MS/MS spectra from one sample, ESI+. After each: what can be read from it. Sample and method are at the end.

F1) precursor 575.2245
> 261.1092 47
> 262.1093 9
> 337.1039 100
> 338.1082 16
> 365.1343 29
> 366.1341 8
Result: Tentative composition C31H36NaO9+. Observed at 316 s.
Peak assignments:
261.1092 C13H18NaO4+
337.1039 C18H18NaO5+
365.1343 C20H22NaO5+

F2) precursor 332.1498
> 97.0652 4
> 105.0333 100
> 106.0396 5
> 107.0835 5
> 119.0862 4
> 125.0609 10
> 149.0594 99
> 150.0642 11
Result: Tentative composition C18H22NO5+. This scan alone may not settle the call. Observed at 271 s.
Peak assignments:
97.0652 C6H9O+
105.0333 C7H5O+
149.0594 C9H9O2+

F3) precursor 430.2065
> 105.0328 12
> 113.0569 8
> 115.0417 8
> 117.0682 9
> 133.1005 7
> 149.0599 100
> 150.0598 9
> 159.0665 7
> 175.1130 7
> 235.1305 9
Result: Ion C20H32NO9+, likely [M+NH4]+ of C20H28O9; structure open. This scan alone may not settle the call. Observed at 304 s.
Peak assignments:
105.0328 C7H5O+
133.1005 C10H13+
149.0599 C9H9O2+

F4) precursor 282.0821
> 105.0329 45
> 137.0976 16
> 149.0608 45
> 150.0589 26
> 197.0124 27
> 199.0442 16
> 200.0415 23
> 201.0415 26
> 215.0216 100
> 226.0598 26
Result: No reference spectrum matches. Formula: undetermined. Observed at 248 s.

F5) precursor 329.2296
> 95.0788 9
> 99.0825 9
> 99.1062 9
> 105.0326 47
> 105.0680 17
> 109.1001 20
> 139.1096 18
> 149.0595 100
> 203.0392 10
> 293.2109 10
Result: Ion C18H33O5+, likely [M+H]+ of C18H32O5; structure open. This scan alone may not settle the call. Observed at 315 s.
Peak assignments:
105.0326 C7H5O+
109.1001 C8H13+
149.0595 C9H9O2+
293.2109 C18H29O3+

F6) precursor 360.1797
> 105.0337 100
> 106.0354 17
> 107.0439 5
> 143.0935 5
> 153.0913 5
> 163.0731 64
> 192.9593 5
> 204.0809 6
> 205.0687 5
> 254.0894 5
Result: Tentative composition C20H26NO5+. Observed at 270 s.
Peak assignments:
105.0337 C7H5O+
153.0913 C9H13O2+

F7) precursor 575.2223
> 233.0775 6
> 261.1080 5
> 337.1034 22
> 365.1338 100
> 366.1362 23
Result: Ion C31H36NaO9+, likely [M+Na]+ of C31H36O9; structure open. This scan alone may not settle the call. Observed at 270 s.
Peak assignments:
233.0775 C11H14NaO4+
261.1080 C13H18NaO4+
337.1034 C18H18NaO5+
365.1338 C20H22NaO5+

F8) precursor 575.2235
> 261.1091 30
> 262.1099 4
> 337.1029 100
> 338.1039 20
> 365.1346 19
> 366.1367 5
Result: Tentative composition C31H36NaO9+. Observed at 285 s.
Peak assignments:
261.1091 C13H18NaO4+
337.1029 C18H18NaO5+
365.1346 C20H22NaO5+

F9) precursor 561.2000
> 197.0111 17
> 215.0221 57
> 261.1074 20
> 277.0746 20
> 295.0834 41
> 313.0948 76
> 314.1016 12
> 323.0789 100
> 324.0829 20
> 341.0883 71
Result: Ion C29H29F4N2O5+, likely [M+H]+ of C29H28F4N2O5; structure open. This scan alone may not settle the call. Observed at 290 s.
Peak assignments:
215.0221 C8H6FNO5+•
Ranked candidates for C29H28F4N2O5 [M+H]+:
COCCCOC(=O)Cc1ccc(C)cc1OCc1cc(-c2ccnc(CN)c2F)c2occ(C(F)(F)F)c2c1: 0.21
none of these: 0.79

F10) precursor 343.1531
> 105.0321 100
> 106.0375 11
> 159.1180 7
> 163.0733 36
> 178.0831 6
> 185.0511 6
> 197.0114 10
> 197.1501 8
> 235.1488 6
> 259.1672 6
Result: Composition C20H23O5+; not identified further. Observed at 305 s.

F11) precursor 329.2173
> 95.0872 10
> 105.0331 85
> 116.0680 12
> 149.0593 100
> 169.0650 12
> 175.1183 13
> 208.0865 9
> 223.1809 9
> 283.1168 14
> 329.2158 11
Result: Ion C15H29N4O4+, likely [M+H]+ of C15H28N4O4; structure open. This scan alone may not settle the call. Observed at 218 s.
Peak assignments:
105.0331 C7H5O+
149.0593 C9H9O2+
169.0650 C12H9O+
175.1183 C6H15N4O2+
223.1809 C13H23N2O+
329.2158 C15H29N4O4+ precursor
Ranked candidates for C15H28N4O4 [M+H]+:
CCCCCC(=O)CCC(=O)NC(CCCNC(=N)N)C(=O)O (in silico): 0.10
CC(C)CCC(=O)CCC(=O)NC(CCCNC(=N)N)C(=O)O (in silico): 0.03
none of these: 0.87

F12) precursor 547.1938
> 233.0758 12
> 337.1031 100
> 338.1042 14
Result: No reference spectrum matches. Formula candidates: C23H35N2O11S+, score 0.35. Observed at 270 s.

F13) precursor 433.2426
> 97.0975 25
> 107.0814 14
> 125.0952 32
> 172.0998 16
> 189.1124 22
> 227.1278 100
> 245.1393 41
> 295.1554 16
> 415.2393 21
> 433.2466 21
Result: Tentative composition C21H37O9+. Observed at 314 s.

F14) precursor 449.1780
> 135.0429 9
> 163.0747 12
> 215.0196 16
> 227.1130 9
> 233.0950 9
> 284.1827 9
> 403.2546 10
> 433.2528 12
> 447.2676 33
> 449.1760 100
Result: Tentative composition C21H30NaO9+. This scan alone may not settle the call. Observed at 316 s.

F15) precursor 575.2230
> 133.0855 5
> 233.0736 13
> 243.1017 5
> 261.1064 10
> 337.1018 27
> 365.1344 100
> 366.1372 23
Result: Ion C31H36NaO9+, likely [M+Na]+ of C31H36O9; structure open. This scan alone may not settle the call. Observed at 276 s.
Peak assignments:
243.1017 C15H15O3+
365.1344 C20H22NaO5+

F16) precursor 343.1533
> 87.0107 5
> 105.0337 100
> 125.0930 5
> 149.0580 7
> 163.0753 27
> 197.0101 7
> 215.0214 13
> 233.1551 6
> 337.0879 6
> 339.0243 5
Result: [M+H]+ of C20H22O5; probably Di(propylene glycol) dibenzoate, CC(COCC(C)OC(=O)c1ccccc1)OC(=O)c1ccccc1 or a near isomer. Observed at 260 s.
Peak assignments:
105.0337 C7H5O+
163.0753 C10H11O2+
Ranked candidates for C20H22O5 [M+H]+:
Di(propylene glycol) dibenzoate, CC(COCC(C)OC(=O)c1ccccc1)OC(=O)c1ccccc1: 0.43
3-(2-benzoyloxypropoxy)propyl benzoate, CC(COCCCOC(=O)c1ccccc1)OC(=O)c1ccccc1: 0.11
2-(2-benzoyloxypropoxy)propyl benzoate, CC(COC(=O)c1ccccc1)OCC(C)OC(=O)c1ccccc1: 0.10
none of these: 0.36

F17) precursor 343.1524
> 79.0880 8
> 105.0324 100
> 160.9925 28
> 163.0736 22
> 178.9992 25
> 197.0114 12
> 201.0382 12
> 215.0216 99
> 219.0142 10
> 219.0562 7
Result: Tentative composition C20H23O5+. Much of the strong signal is not assigned to this ion. Observed at 294 s.

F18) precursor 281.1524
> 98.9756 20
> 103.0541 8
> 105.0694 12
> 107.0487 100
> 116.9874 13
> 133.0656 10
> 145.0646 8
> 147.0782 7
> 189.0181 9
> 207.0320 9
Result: Tentative composition C19H21O2+. Observed at 239 s.
Peak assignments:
103.0541 C8H7+
105.0694 C8H9+
107.0487 C7H7O+
145.0646 C10H9O+

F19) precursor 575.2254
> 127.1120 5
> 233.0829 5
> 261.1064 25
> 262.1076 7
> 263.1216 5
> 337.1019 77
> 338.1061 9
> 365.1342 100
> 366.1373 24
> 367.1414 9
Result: Ion C31H36NaO9+, likely [M+Na]+ of C31H36O9; structure open. Observed at 282 s.
Peak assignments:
127.1120 C8H15O+
337.1019 C18H18NaO5+
365.1342 C20H22NaO5+

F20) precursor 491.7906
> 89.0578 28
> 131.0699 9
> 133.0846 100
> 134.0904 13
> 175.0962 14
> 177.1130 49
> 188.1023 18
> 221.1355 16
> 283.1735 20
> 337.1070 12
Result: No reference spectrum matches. Formula: undetermined. By mass alone: 131.0699 C6H11O3+. Observed at 240 s.

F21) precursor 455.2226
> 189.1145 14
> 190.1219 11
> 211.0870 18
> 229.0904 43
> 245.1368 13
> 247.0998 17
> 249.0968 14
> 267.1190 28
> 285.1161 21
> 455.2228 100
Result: Tentative composition C21H36NaO9+. Another ion of the same compound would help confirm this. Observed at 309 s.

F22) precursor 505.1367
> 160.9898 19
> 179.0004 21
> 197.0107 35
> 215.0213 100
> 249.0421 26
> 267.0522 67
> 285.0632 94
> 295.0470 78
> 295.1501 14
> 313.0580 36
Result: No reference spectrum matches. Formula candidates: C22H25N4O8S+, score 0.09. Observed at 246 s.

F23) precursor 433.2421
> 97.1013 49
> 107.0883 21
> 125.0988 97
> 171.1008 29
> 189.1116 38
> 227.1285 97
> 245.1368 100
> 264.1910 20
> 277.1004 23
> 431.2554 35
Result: Tentative composition C21H37O9+. Observed at 309 s.

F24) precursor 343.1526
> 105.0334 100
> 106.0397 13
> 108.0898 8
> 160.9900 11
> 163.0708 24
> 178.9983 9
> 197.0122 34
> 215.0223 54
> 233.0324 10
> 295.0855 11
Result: Ion C20H23O5+, likely [M+H]+ of C20H22O5; structure open. Much of the strong signal is not assigned to this ion. Observed at 293 s.

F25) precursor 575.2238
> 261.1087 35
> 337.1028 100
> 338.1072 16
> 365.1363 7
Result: Tentative composition C31H36NaO9+. Observed at 284 s.
Peak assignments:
261.1087 C13H18NaO4+
337.1028 C18H18NaO5+

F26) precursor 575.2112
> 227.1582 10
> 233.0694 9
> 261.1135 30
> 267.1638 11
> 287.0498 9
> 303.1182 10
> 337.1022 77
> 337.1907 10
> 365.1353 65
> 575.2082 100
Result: Tentative composition C27H36NaO12+. This scan alone may not settle the call. Observed at 216 s.
Peak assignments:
303.1182 C15H20NaO5+
337.1022 C18H18NaO5+
365.1353 C20H22NaO5+
575.2082 C27H36NaO12+ precursor

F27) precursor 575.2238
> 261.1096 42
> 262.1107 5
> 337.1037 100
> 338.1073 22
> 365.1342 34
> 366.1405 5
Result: Tentative composition C31H36NaO9+. Observed at 315 s.
Peak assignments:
261.1096 C13H18NaO4+
337.1037 C18H18NaO5+
365.1342 C20H22NaO5+

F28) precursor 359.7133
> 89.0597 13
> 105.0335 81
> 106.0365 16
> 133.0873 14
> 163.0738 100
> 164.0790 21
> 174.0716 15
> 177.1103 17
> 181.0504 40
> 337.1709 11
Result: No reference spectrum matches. Formula: undetermined. By mass alone: 89.0597 C4H9O2+. Observed at 223 s.

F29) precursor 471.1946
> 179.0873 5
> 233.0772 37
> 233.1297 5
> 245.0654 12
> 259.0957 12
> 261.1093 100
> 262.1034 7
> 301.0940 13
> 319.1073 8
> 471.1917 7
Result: Tentative composition C24H32NaO8+. This scan alone may not settle the call. Observed at 311 s.
Peak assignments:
233.0772 C11H14NaO4+
245.0654 C10H13O7+
259.0957 C15H15O4+
261.1093 C13H18NaO4+

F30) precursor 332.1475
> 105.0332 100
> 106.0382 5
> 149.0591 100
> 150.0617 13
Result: Diethylene glycol dibenzoate, O=C(OCCOCCOC(=O)c1ccccc1)c1ccccc1; C18H18O5, [M+NH4]+. No standard was run. This scan alone may not settle the call. Observed at 286 s.
Peak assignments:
105.0332 C7H5O+ benzoyl
149.0591 C9H9O2+
Ranked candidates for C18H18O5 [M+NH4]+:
Diethylene glycol dibenzoate, O=C(OCCOCCOC(=O)c1ccccc1)c1ccccc1: 0.91
none of these: 0.09

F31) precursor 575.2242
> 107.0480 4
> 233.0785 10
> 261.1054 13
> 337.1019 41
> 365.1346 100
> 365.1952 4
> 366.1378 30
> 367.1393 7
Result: Ion C31H36NaO9+, likely [M+Na]+ of C31H36O9; structure open. This scan alone may not settle the call. Observed at 273 s.
Peak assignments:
107.0480 C7H7O+
233.0785 C11H14NaO4+
337.1019 C18H18NaO5+
365.1346 C20H22NaO5+
365.1952 C20H29O6+

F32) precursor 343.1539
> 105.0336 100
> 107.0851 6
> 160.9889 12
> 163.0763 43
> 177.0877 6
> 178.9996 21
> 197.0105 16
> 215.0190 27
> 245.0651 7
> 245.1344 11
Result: [M+H]+ of C20H22O5; probably Di(propylene glycol) dibenzoate, CC(COCC(C)OC(=O)c1ccccc1)OC(=O)c1ccccc1 or a near isomer. Observed at 299 s.

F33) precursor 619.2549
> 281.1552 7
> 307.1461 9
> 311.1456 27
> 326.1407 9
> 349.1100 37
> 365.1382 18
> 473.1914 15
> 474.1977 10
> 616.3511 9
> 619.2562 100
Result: Tentative composition C26H44NaO15+. This scan alone may not settle the call. Observed at 215 s.

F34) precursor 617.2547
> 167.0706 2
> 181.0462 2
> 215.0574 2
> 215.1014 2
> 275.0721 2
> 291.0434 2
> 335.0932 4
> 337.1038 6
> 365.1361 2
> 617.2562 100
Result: Tentative composition C30H42NaO12+. This scan alone may not settle the call. Observed at 266 s.
Peak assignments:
167.0706 C9H11O3+
181.0462 C7H10NaO4+
275.0721 C9H16NaO8+
335.0932 C11H20NaO10+
337.1038 C18H18NaO5+
365.1361 C20H22NaO5+
617.2562 C30H42NaO12+ precursor

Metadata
Sample origin: Homo sapiens
Mass spectrometer: maXis
Study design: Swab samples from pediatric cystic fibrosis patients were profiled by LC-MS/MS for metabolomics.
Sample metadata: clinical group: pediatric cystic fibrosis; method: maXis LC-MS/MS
Project: Pediatric CF samples
